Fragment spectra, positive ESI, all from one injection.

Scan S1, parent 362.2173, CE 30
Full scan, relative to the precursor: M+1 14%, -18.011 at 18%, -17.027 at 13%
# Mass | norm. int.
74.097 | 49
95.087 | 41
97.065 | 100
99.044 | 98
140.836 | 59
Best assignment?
Ion formula probably C17H32NO7+. Estimated probability 0.71. Retention time: 4.2 min.
Fragment ions: 99.044 = C5H7O2+ | 97.065 = C6H9O+

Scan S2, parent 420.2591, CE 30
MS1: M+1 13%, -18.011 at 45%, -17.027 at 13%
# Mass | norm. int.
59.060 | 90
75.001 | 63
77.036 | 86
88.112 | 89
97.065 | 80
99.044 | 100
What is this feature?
Ion formula probably C20H38NO8+. A better scan would help confirm this. Estimated probability 0.69. Retention time: 4.2 min.
Fragment ions: 99.044 = C5H7O2+ | 97.065 = C6H9O+ | 88.112 = C5H14N+

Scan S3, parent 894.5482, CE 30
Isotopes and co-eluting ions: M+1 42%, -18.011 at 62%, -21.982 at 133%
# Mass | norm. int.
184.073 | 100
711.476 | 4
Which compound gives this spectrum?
Ion formula probably C48H81NO12P+. A better scan would help confirm this. Estimated probability 0.70. Retention time: 4.2 min.
Fragment ions: 184.073 = C5H15NO4P+

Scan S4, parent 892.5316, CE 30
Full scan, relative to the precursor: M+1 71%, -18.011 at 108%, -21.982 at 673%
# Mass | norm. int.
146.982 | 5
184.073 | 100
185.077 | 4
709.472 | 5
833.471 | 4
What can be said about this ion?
Ion formula probably C46H80NNaO12P+. Another ion of the same compound would help confirm this. Estimated probability 0.80. Retention time: 4.2 min.
Fragment ions: 146.982 = C2H5NaO4P+

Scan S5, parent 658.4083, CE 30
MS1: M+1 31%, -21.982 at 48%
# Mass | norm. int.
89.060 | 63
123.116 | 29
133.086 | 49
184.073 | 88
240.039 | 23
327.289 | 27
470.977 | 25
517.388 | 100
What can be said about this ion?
Precursor loses C2H8NO4P to 517.388. By mass alone: 133.086 C6H13O3+, 123.116 C9H15+, 89.060 C4H9O2+. Possible markers: 133.086 (polyethylene glycol unit), 89.060 (polyethylene glycol unit). No confident formula. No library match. Retention time: 4.2 min.

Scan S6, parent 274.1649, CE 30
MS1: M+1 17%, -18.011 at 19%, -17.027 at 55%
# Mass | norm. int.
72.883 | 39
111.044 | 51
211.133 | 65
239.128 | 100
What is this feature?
Ion formula probably C13H24NO5+. Estimated probability 0.89. Retention time: 4.2 min.
Fragment ions: 239.128 = C13H19O4+ (H2O + NH3 lost) | 211.133 = C12H19O3+ (CH5NO2 lost) | 111.044 = C6H7O2+
Chance of each structure for C13H20O5 [M+NH4]+: 6,7,12-trioxotridecanoic acid, CC(=O)CCCCC(=O)C(=O)CCCCC(=O)O: 0.15 | CC12CCCC(OC=O)C1(O)CC(C(=O)O)CC2: 0.04 | none of these: 0.81

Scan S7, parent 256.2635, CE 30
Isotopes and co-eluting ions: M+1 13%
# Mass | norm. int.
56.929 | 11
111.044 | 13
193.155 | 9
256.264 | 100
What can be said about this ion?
Ion formula probably C16H34NO+. Retention time: 4.2 min.

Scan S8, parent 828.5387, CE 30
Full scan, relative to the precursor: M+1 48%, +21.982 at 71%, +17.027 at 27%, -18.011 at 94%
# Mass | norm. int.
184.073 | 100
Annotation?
[M+H]+ of C44H78NO11P; a weak lead is CCCCCC=CCC1C(=CC2OC2CCCC(=O)OC(COC(=O)CCCCCCCCCCCCCCC)COP(=O)([O-])OCC[N+](C)(C)C)C(=O)CC1O or something close to it. Class: Glycerophospholipids. Estimated probability 0.50. Retention time: 4.2 min.
Fragment ions: 184.073 = C5H15NO4P+
Chance of each structure for C44H78NO11P [M+H]+: CCCCCC=CCC1C(=CC2OC2CCCC(=O)OC(COC(=O)CCCCCCCCCCCCCCC)COP(=O)([O-])OCC[N+](C)(C)C)C(=O)CC1O: 0.41 | CCCCCCC=CCCCCCCCC(=O)OCC(COP(=O)([O-])OCC[N+](C)(C)C)OC(=O)CCCC=CCC1C(=O)CC(O)C1C=CC(O)CCCCC: 0.03 | none of these: 0.56

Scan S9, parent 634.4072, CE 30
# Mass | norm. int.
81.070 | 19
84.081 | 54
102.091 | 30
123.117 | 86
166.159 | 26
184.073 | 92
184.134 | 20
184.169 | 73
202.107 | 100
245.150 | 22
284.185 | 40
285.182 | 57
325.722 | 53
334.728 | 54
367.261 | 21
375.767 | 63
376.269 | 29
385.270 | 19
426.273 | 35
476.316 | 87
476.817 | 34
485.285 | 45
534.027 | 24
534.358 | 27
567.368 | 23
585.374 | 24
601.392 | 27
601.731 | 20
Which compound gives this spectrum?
Ion formula probably C32H61NO9P+. Class: Glycerophospholipids. A better scan would help confirm this. Estimated probability 0.80. The spectrum may be mixed. Retention time: 4.2 min.
Fragment ions: 567.368 = C31H54NO6P+• | 485.285 = C22H46O9P+ | 385.270 = C18H42O6P+ | 376.269 = C19H38NO6+ | 367.261 = C18H40O5P+ | 285.182 = C12H30O5P+ | 284.185 = C15H26NO4+ | 202.107 = C9H16NO4+ | 184.169 = C11H22NO+ | 184.134 = C10H18NO2+ | 184.073 = C5H15NO4P+ | 166.159 = C11H20N+ | 123.117 = C9H15+ | 102.091 = C5H12NO+ | 84.081 = C5H10N+ | 81.070 = C6H9+

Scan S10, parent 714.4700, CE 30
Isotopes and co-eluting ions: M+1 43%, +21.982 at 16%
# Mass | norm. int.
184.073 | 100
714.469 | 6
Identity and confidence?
Probably PS 32:2, C38H70NO10P, as [M+H-H2O]+. A better scan would help confirm this. Estimated probability 0.70. Retention time: 4.2 min.
Fragment ions: 714.469 = precursor | 184.073 = C5H15NO4P+

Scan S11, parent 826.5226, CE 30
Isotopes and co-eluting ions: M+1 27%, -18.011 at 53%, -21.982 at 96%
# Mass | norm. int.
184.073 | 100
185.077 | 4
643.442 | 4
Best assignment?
Ion formula probably C44H77NO11P+. Estimated probability 0.57. Retention time: 4.2 min.
Fragment ions: 184.073 = C5H15NO4P+

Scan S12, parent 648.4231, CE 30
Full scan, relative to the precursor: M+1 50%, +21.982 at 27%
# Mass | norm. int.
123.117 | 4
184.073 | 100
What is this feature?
Likely formula C33H64NO10P ([M+H-H2O]+, ion C33H63NO9P+). A better scan would help confirm this. Estimated probability 0.70. Retention time: 4.2 min.
Fragment ions: 184.073 = C5H15NO4P+ | 123.117 = C9H15+

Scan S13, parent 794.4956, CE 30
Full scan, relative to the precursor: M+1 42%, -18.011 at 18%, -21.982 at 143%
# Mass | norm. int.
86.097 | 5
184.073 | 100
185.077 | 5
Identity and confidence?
Ion formula probably C41H74NNaO10P+. Class: Glycerophospholipids. Another ion of the same compound would help confirm this. Estimated probability 0.89. Retention time: 4.2 min.
Fragment ions: 86.097 = C5H12N+

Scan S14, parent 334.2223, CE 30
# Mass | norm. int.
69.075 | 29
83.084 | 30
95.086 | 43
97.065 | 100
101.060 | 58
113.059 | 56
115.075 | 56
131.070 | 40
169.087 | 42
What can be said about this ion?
Likely formula C16H28O6 ([M+NH4]+, ion C16H32NO6+). Estimated probability 0.73. The spectrum may be mixed. Retention time: 4.2 min.
Fragment ions: 131.070 = C6H11O3+ | 115.075 = C6H11O2+ | 113.059 = C6H9O2+ | 101.060 = C5H9O2+ | 97.065 = C6H9O+ | 95.086 = C7H11+

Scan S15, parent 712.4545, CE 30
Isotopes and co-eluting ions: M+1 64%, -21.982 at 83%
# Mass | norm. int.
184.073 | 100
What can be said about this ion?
A weak lead: PS O-32:5, C38H66NO9P, [M+H]+. A better scan would help confirm this. Estimated probability 0.59. Retention time: 4.2 min.
Fragment ions: 184.073 = C5H15NO4P+

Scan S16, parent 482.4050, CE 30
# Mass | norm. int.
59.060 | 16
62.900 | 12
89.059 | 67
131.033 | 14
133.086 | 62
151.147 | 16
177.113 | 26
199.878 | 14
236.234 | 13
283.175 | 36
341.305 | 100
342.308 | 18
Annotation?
Likely formula C25H52O7 ([M+NH4]+, ion C25H56NO7+). Estimated probability 0.80. The spectrum may be mixed. Retention time: 4.2 min.
Fragment ions: 283.175 = C12H27O7+ | 151.147 = C11H19+ | 131.033 = C5H7O4+
Chance of each structure for C25H52O7 [M+NH4]+: CCCCCCCCCCCCCOCCOCCOCCOCCOCCOCCO: 0.30 | CCCCCCCCCCCC(C)OCCOCCOCCOCCOCCOCCO (in silico): 0.06 | none of these: 0.64

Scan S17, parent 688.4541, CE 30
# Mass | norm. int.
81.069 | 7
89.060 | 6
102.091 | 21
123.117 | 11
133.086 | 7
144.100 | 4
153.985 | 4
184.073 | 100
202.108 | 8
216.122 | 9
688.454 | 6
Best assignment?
Ion formula probably C36H67NO9P+. A better scan would help confirm this. Estimated probability 0.78. The spectrum may be mixed. Retention time: 4.2 min.
Fragment ions: 688.454 = precursor | 216.122 = C10H18NO4+ | 202.108 = C9H16NO4+ | 184.073 = C5H15NO4P+ | 123.117 = C9H15+ | 102.091 = C5H12NO+ | 81.069 = C6H9+

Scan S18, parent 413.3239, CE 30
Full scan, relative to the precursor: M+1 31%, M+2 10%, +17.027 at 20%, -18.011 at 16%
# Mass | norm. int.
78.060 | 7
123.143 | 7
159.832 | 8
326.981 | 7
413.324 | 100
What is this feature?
Ion formula probably C22H46NaO5+. Another ion of the same compound would help confirm this. Retention time: 4.2 min.

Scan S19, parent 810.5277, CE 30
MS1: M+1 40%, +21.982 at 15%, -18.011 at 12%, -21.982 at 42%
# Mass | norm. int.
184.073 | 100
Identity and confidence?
Likely formula C44H76NO10P ([M+H]+, ion C44H77NO10P+). Estimated probability 0.89. Retention time: 4.3 min.
Fragment ions: 184.073 = C5H15NO4P+
Chance of each structure: CCCCCCCCCCCCCCCC(=O)OCC(COP(=O)([O-])OCC[N+](C)(C)C)OC(=O)CCCC=CCC1C=CC(=O)C1=CC1OC1CCCCC as [M+H]+: 0.04 | CCCCCC=CC=CC(=O)CCCCCCCC(=O)OC(COC(=O)CCCCCCCCc1oc(CCC)c(C)c1C)COP(=O)(O)OCC[N+](C)(C)C as [M+H]+: 0.03 | CCC=CCC(O)C=CC=CCCCCCCCC(=O)OC(COC(=O)CCCCCCCCc1oc(CCC)c(C)c1C)COP(=O)(O)OCC[N+](C)(C)C as [M+H]+: 0.03 | CCC=CCC(O)C=CC=CCCCCCCCC(=O)OCC(COP(=O)(O)OCC[N+](C)(C)C)OC(=O)CCCCCCCCc1oc(CCC)c(C)c1C as [M+H]+: 0.03 | none of these: 0.87

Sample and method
Organism or sample type: Caenorhabditis elegans
MS platform: Thermo Orbitrap ID-X Tribrid
Method: positive mode lipidomics, C18
Genotype: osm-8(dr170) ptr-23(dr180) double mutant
Time: day 1 adult
Material: whole worms (day 1 adults)
Medium: NGM plates with OP50, 51 mM NaCl
Run details: sample source: C.Elegans tissue
Data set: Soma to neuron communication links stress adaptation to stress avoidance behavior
